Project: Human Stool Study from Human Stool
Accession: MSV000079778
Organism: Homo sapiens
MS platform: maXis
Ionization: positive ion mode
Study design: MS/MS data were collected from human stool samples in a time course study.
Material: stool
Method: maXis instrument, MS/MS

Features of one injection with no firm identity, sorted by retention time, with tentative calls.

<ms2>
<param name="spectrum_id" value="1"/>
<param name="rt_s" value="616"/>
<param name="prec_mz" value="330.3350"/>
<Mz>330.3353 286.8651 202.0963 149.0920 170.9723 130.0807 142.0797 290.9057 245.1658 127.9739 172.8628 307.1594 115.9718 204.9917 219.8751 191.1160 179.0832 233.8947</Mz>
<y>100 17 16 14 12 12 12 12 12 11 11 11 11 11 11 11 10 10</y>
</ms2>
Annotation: Ion formula probably C20H44NO2+. A better scan would help confirm this. Some main peaks are unassigned, so the spectrum may be mixed.

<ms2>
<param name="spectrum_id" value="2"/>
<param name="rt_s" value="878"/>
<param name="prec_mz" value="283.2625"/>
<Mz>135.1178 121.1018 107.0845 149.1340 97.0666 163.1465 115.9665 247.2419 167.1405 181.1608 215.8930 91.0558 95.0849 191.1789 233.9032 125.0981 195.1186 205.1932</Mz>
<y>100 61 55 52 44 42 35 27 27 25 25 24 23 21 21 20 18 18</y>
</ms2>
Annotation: Precursor loses 2 H2O to 247.2419. Ion formula C18H35O2+; adduct and structure open.

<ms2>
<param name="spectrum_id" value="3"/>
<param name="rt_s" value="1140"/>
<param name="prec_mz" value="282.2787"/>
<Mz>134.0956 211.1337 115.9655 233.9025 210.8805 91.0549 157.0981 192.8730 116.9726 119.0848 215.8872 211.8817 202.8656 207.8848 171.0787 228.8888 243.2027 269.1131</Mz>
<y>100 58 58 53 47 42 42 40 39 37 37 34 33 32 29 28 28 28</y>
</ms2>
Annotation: Ion formula probably C18H36NO+. Some main peaks are unassigned, so the spectrum may be mixed.

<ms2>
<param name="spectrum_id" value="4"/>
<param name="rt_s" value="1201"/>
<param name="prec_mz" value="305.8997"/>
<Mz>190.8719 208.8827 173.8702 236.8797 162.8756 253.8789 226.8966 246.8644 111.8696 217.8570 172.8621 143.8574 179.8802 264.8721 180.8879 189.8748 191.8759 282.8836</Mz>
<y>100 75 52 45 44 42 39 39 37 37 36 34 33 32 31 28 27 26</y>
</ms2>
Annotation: Likely inorganic or metal-containing ion. Confidence 0.80.
